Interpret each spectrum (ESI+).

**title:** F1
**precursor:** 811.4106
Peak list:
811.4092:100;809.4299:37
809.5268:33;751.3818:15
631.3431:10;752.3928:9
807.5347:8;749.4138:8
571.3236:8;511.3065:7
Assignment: Best ion formula, uncertain: C41H63O16+. This scan alone may not settle the call. Observed at 390 s.

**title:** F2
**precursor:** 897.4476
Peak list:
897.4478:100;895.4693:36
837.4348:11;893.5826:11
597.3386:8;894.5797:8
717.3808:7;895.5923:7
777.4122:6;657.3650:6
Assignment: Best ion formula, uncertain: C43H70NaO18+. This scan alone may not settle the call. Observed at 390 s.

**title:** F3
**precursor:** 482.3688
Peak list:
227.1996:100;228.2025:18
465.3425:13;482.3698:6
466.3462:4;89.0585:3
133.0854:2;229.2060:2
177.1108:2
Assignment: [M+NH4]+ of C24H48O8; probably CCCCCCCCCCCC(=O)OCCOCCOCCOCCOCCOCCO or a near isomer. Likely class: Fatty Acyls. Observed at 378 s.
Annotated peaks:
- m/z 227.1996 C14H27O2+
- m/z 465.3425 C24H49O8+ (NH3 lost)
- m/z 482.3698 precursor
Candidates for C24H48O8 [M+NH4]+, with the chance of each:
- CCCCCCCCCCCC(=O)OCCOCCOCCOCCOCCOCCO (0.77)
- none of these (0.23)

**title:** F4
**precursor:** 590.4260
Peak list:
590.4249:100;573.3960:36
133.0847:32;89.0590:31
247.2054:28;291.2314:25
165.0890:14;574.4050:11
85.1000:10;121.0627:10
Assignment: Tentatively CCCCCCCCCc1ccc(OCCOCCOCCOCCOCCOCCOCCOCCO)cc1 or a related isomer (C31H56O9, [M+NH4]+). Observed at 382 s.
Annotated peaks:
- m/z 85.1000 C6H13+
- m/z 247.2054 C17H27O+
- m/z 291.2314 C19H31O2+
- m/z 573.3960 C31H57O9+ (NH3 lost)
- m/z 590.4249 precursor
Candidates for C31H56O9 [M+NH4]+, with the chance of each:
- CCCCCCC(C)(C)c1ccc(OCCOCCOCCOCCOCCOCCOCCOCCO)cc1 (0.19)
- CCCCCCCCCc1ccc(OCCOCCOCCOCCOCCOCCOCCOCCO)cc1 (0.18)
- none of these (0.63)

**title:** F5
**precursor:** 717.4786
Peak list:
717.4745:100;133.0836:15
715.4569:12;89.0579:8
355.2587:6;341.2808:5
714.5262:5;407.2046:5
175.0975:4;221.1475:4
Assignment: Best ion formula, uncertain: C38H69O12+. This scan alone may not settle the call. Observed at 389 s.

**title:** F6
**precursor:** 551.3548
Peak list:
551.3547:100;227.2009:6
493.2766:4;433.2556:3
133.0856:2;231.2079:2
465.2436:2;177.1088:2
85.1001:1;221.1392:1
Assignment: Best ion formula, uncertain: C29H52NaO8+. This ion alone may not settle the call. Observed at 384 s.
Annotated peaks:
- m/z 85.1001 C6H13+
- m/z 227.2009 C14H27O2+
- m/z 433.2556 C23H38NaO6+
- m/z 465.2436 C23H38NaO8+ (C6H14 lost)
- m/z 493.2766 C25H42NaO8+ (C4H10 lost)
- m/z 551.3547 precursor

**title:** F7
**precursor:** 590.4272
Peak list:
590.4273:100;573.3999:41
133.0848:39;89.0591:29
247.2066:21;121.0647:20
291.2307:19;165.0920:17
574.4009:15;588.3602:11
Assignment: C31H60NO9+; most likely C31H56O9 as [M+NH4]+. No structure assigned. Observed at 384 s.
Annotated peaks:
- m/z 121.0647 C8H9O+
- m/z 247.2066 C17H27O+
- m/z 291.2307 C19H31O2+
- m/z 573.3999 C31H57O9+ (NH3 lost)
- m/z 590.4273 precursor
Candidates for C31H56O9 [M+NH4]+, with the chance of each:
- CCCCCCC(C)(C)c1ccc(OCCOCCOCCOCCOCCOCCOCCOCCO)cc1 (0.19)
- CCCCCCCCCc1ccc(OCCOCCOCCOCCOCCOCCOCCOCCO)cc1 (0.18)
- none of these (0.63)

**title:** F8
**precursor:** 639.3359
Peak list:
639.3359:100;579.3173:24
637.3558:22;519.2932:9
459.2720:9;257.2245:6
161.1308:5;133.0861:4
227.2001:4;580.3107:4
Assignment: Best ion formula, uncertain: C31H52NaO12+. This scan alone may not settle the call. Observed at 389 s.
Annotated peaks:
- m/z 133.0861 C6H13O3+
- m/z 227.2001 C14H27O2+
- m/z 459.2720 C25H40NaO6+
- m/z 579.3173 C31H47O10+ (H5NaO2 lost)
- m/z 639.3359 precursor

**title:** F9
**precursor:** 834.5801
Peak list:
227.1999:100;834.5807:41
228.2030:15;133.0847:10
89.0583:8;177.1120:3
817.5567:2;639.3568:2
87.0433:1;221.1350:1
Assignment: [M+NH4]+ of C40H80O16; probably CCCCCCCCCCCC(=O)OCCOCCOCCOCCOCCOCCOCCOCCOCCOCCOCCOCCOCCOCCO or a near isomer. Likely class: Fatty Acyls. Observed at 371 s.
Annotated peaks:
- m/z 133.0847 C6H13O3+
- m/z 227.1999 C14H27O2+
- m/z 834.5807 precursor
Candidates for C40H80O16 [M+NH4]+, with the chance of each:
- CCCCCCCCCCCC(=O)OCCOCCOCCOCCOCCOCCOCCOCCOCCOCCOCCOCCOCCOCCO (0.76)
- none of these (0.24)

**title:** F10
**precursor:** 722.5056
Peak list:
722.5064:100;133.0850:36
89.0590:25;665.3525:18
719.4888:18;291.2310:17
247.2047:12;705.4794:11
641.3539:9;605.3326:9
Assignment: Tentatively CCCCCCCCCc1ccc(OCCOCCOCCOCCOCCOCCOCCOCCOCCOCCOCCO)cc1 (C37H68O12, [M+NH4]+). Observed at 381 s.
Annotated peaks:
- m/z 89.0590 C4H9O2+
- m/z 133.0850 C6H13O3+
- m/z 247.2047 C17H27O+
- m/z 291.2310 C19H31O2+
- m/z 705.4794 C37H69O12+ (NH3 lost)
Candidates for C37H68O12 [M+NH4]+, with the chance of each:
- CCCCCCCCCc1ccc(OCCOCCOCCOCCOCCOCCOCCOCCOCCOCCOCCO)cc1 (0.65)
- none of these (0.35)

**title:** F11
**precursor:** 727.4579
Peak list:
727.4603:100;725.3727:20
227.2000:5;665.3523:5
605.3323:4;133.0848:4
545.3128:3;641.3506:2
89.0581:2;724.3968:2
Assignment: Best ion formula, uncertain: C37H68NaO12+. This ion alone may not settle the call. Observed at 382 s.

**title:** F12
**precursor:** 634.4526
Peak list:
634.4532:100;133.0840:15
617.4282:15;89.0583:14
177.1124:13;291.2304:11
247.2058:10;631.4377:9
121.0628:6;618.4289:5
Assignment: Ion formula C33H64NO10+; adduct and structure open. This scan alone may not settle the call. Observed at 382 s.

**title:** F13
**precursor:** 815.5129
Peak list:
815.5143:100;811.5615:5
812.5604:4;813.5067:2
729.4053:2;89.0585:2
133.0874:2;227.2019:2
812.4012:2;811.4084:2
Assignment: Best ion formula, uncertain: C41H76NaO14+. This ion alone may not settle the call. Observed at 380 s.

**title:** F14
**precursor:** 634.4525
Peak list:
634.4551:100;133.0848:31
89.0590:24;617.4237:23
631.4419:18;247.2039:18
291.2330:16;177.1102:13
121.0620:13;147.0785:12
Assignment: Ion formula C33H64NO10+; adduct and structure open. This scan alone may not settle the call. Observed at 382 s.

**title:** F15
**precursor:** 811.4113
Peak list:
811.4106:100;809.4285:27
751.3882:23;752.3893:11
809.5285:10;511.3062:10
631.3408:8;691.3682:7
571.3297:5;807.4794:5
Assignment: Best ion formula, uncertain: C41H63O16+. This scan alone may not settle the call. Observed at 389 s.

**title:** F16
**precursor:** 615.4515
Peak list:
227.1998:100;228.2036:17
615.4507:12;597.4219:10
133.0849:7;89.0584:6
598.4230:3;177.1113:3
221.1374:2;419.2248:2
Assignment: Candidate ion formulas, none certain: C35H59N4O5+ (67% of fragment height). Observed at 374 s.

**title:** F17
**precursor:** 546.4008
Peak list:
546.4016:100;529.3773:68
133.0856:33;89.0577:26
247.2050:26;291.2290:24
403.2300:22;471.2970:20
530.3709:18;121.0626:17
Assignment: Ion formula C29H56NO8+; adduct and structure open. This scan alone may not settle the call. Observed at 385 s.

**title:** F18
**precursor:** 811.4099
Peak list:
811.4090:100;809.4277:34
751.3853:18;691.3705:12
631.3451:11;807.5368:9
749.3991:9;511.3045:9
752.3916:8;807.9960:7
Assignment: Best ion formula, uncertain: C39H64NaO16+. This scan alone may not settle the call. Observed at 386 s.
Annotated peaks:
- m/z 511.3045 C29H44NaO6+
- m/z 631.3451 C33H52NaO10+
- m/z 691.3705 C37H55O12+
- m/z 751.3853 C37H60NaO14+ (C2H4O2 lost)
- m/z 811.4090 precursor

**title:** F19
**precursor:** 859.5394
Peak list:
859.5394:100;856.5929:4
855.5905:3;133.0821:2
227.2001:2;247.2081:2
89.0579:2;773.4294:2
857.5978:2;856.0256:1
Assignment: Best ion formula, uncertain: C43H80NaO15+. This scan alone may not settle the call. Observed at 380 s.

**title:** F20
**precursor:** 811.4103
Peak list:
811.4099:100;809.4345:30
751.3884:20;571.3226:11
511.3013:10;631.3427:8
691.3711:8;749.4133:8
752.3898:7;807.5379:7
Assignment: Best ion formula, uncertain: C41H63O16+. This scan alone may not settle the call. Observed at 388 s.
Annotated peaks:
- m/z 511.3013 C31H43O6+
- m/z 571.3226 C33H47O8+
- m/z 631.3427 C35H51O10+
- m/z 691.3711 C37H55O12+
- m/z 749.4133 C40H61O13+ (CH2O3 lost)
- m/z 751.3884 C39H59O14+ (C2H4O2 lost)
- m/z 811.4099 precursor
Candidates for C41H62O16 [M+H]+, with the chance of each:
- CCOCC1C2(C)CCC3C(C)(C(OC(C)=O)C(OC(C)=O)C4(C)C3(O)CC(C)C3OC34C(=O)OC)C2C(OC(C)=O)C(OC(C)=O)C1(COC)C(C)OC(C)=O (0.08)
- CCOCC1(C(C)OC(C)=O)C(OC(C)=O)C(OC(C)=O)C2C(C)(CCC3C2(C)C(OC(C)=O)C(OC(C)=O)C2(C)C3(O)CC(C)C3OC32C(=O)OC)C1COC (0.07)
- none of these (0.85)

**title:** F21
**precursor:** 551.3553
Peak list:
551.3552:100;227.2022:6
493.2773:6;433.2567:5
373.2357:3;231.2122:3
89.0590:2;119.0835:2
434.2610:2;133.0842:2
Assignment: Best ion formula, uncertain: C29H52NaO8+. This ion alone may not settle the call. Observed at 385 s.
Annotated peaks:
- m/z 373.2357 C21H34NaO4+
- m/z 433.2567 C23H38NaO6+
- m/z 493.2773 C25H42NaO8+ (C4H10 lost)
- m/z 551.3552 precursor

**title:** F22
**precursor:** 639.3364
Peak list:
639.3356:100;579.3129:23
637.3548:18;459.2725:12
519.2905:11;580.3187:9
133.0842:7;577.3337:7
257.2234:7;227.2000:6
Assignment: Best ion formula, uncertain: C31H52NaO12+. This scan alone may not settle the call. Observed at 390 s.
Annotated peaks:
- m/z 227.2000 C14H27O2+
- m/z 459.2725 C25H40NaO6+
- m/z 519.2905 C27H44NaO8+
- m/z 577.3337 C30H50NaO9+ (CH2O3 lost)
- m/z 579.3129 C29H48NaO10+ (C2H4O2 lost)
- m/z 639.3356 precursor

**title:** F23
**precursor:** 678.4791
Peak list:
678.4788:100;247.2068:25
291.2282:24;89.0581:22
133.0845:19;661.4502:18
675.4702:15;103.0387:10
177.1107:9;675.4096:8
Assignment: Ion formula C35H68NO11+; adduct and structure open. This scan alone may not settle the call. Observed at 382 s.

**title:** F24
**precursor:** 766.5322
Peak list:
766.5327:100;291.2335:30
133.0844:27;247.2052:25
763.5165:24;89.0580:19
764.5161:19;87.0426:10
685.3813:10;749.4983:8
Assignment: Best ion formula, uncertain: C39H76NO13+. This scan alone may not settle the call. Observed at 380 s.

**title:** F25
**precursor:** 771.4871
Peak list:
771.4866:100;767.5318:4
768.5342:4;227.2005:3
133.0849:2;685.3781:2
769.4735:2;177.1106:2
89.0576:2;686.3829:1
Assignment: Best ion formula, uncertain: C39H72NaO13+. Observed at 381 s.

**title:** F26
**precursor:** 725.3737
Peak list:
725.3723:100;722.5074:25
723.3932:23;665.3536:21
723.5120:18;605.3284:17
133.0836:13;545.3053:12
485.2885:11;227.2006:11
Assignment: Best ion formula, uncertain: C35H58NaO14+. This scan alone may not settle the call. Observed at 383 s.
Annotated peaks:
- m/z 227.2006 C14H27O2+
- m/z 485.2885 C27H42NaO6+
- m/z 545.3053 C29H46NaO8+
- m/z 725.3723 precursor

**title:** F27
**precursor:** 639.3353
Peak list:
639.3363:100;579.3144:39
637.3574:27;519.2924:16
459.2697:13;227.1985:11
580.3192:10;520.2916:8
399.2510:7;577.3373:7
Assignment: Best ion formula, uncertain: C31H52NaO12+. This scan alone may not settle the call. Observed at 388 s.
Annotated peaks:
- m/z 399.2510 C23H36NaO4+
- m/z 459.2697 C25H40NaO6+
- m/z 639.3363 precursor

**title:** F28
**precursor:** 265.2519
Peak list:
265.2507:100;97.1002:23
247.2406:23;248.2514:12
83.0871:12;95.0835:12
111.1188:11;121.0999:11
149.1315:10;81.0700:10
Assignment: Ion formula C18H33O+; adduct and structure open. Observed at 387 s.

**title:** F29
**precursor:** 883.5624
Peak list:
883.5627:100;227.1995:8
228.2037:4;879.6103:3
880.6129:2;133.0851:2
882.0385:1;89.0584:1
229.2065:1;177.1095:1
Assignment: Tentatively CCCCCCCCCCCC(=O)OCCOCCOCCOCCOCCOCCOCCOCCOCCOCCOCCOCCOCCOCCOCCO or a related isomer (C42H84O17, [M+Na]+). Observed at 372 s.

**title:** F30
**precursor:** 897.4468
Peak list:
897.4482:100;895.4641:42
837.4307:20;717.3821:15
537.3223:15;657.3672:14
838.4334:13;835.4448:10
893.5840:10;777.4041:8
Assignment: Best ion formula, uncertain: C43H70NaO18+. This scan alone may not settle the call. Observed at 389 s.

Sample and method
Source: Homo sapiens
Mass spectrometer: maXis
Study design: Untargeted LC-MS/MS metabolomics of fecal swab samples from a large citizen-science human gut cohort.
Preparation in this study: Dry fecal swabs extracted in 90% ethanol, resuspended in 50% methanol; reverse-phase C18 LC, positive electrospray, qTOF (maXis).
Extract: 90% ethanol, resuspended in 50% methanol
Clinical group: healthy
Material: feces
Project: AmericanGut3K dataset
Keywords: Fecal
